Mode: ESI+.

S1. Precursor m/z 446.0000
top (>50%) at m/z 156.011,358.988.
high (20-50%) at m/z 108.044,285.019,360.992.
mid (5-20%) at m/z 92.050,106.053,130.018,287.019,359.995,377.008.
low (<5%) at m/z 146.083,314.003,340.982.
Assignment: Formula candidates: C10H14N3O13P2+, score 0.13. Retention 137 s.

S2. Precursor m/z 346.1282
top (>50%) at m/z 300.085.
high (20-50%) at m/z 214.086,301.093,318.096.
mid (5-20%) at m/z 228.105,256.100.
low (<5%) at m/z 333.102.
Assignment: Precursor loses C2H4 to 318.096, C2H6O to 300.085, C5H8O4 to 214.086. Retention 157 s.

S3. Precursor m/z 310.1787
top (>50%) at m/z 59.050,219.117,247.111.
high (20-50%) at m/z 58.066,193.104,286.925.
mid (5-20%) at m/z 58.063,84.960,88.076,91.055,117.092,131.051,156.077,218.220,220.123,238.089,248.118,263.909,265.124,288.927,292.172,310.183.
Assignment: Best ion formula, uncertain: C20H24NO2+. (p = 0.77). Retention 172 s.
Peak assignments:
- 310.183 = precursor
- 247.111 = C18H15O+ (loss of C2H9NO)
- 220.123 = C17H16+•
- 219.117 = C17H15+ (loss of C3H9NO2)
- 117.092 = C6H13O2+
- 91.055 = C7H7+
- 88.076 = C4H10NO+
- 59.050 = C3H7O+
- 58.066 = C3H8N+

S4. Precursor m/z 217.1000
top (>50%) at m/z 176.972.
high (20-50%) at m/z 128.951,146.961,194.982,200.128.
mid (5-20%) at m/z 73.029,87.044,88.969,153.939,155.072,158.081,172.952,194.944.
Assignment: No annotation. Retention 217 s.

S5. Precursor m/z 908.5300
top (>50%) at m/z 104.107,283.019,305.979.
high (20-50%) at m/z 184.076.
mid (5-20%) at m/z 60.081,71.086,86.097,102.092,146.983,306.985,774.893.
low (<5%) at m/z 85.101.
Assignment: Unknown. Retention 300 s.

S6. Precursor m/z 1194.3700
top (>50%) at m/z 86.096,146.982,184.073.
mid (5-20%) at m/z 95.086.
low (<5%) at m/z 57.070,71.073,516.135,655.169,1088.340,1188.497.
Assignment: No confident match or formula. Retention 356 s.

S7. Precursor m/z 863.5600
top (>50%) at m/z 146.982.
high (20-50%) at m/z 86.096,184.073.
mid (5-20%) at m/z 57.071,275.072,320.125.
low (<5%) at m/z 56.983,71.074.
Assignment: Unknown. Retention 393 s.

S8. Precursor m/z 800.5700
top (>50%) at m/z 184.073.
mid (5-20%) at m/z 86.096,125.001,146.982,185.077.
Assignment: Tentatively the lipid PC 36:4;O (C44H80NO9P, [M+H]+). The selected precursor is its M+2 isotope peak. (p = 0.63). Retention 400 s.

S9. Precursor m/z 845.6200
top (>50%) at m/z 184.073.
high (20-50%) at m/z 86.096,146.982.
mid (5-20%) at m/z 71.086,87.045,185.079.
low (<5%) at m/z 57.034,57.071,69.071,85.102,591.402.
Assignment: Unassigned. Retention 421 s.

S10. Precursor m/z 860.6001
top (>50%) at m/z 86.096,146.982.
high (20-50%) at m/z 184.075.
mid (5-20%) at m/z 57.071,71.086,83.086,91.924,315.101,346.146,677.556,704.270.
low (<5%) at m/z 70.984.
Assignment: Best ion formula, uncertain: C46H87NO11P+. Some main peaks are unassigned, so the spectrum may be mixed. Retention 452 s.

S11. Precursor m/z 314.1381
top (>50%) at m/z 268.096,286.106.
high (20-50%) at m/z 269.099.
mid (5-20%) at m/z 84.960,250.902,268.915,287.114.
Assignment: [M+H]+ of C18H19NO4, probably Coumarin 314, CCOC(=O)c1cc2cc3c4c(c2oc1=O)CCCN4CCC3. This scan alone may not settle the call. (p = 0.80). Retention 478 s.
Peak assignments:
- 287.114 = C16H17NO4+•
- 286.106 = C16H16NO4+ (loss of C2H4)
- 268.096 = C16H14NO3+ (loss of C2H6O)
Candidates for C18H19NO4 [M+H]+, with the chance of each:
- Coumarin 314, CCOC(=O)c1cc2cc3c4c(c2oc1=O)CCCN4CCC3 (0.80)
- none of these (0.20)

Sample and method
Mass spectrometer: Q Exactive
Preparation in this study: C18 reversed-phase UHPLC on a Thermo Q Exactive, positive polarity LC-MS/MS acquisition.
Run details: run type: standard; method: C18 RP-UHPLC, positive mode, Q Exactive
Dataset: ONR HumanStudy
